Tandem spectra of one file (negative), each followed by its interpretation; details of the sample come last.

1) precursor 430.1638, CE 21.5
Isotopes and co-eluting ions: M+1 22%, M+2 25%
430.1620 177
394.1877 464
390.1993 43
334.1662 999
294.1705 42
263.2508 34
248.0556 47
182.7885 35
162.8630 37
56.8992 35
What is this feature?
Best ion formula, uncertain: C20H29ClNO7-. Another ion of the same compound would help confirm this. (p = 0.76). RT = 1.7 min.
Assigned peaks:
294.1705 C16H24NO4-
334.1662 C18H24NO5-
394.1877 C20H28NO7-
430.1620 precursor

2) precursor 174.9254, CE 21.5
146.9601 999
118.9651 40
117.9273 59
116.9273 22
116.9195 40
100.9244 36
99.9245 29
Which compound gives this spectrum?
Reads as inorganic or metal-containing ion. (p = 0.80) The spectrum may be mixed. RT = 3.0 min

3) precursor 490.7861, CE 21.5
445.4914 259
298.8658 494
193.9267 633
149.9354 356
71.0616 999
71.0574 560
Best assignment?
Reads as inorganic or metal-containing ion. This scan alone may not settle the call. (p = 0.78). RT = 5.1 min

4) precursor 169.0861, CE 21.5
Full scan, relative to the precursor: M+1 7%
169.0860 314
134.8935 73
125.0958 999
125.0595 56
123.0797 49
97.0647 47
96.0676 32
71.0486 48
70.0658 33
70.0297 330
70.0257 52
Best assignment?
Losses from the precursor: CO2 to 125.0958. RT = 3.9 min

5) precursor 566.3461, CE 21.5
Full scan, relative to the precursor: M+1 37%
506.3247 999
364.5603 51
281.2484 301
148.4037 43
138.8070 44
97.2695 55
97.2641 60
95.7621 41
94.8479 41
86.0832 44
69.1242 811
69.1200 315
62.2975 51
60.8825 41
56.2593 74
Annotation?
Best ion formula, uncertain: C27H53NO9P-. (p = 0.77). RT = 3.3 min.
Assigned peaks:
281.2484 C18H33O2-
506.3247 C25H49NO7P-

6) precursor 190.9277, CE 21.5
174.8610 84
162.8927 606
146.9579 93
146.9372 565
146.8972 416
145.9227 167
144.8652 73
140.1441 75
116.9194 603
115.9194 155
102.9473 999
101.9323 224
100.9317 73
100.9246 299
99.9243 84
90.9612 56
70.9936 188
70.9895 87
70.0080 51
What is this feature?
Reads as inorganic or metal-containing ion. (p = 0.80) The spectrum may be mixed. RT = 3.6 min

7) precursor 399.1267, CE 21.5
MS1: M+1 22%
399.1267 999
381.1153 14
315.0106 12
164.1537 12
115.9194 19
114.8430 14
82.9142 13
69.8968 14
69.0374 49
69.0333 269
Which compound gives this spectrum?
Unknown. RT = 3.4 min

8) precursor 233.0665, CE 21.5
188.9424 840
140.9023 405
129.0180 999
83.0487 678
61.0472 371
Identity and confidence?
Best ion formula, uncertain: C9H13O7-. Another ion of the same compound would help confirm this. The spectrum may be mixed. RT = 2.8 min

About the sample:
Source: Solanum lycopersicum
Instrument: Thermo Q Exactive Plus Orbitrap
Study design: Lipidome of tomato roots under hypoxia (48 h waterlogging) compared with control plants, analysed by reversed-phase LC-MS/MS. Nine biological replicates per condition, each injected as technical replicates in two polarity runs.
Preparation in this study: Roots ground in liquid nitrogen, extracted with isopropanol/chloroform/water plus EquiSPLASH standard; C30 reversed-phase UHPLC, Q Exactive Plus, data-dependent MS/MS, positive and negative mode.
Strain: Moneymaker
Material: roots
Treatment: hypoxia (48 h waterlogging)
Method: C30 reversed phase, negative mode
Extract: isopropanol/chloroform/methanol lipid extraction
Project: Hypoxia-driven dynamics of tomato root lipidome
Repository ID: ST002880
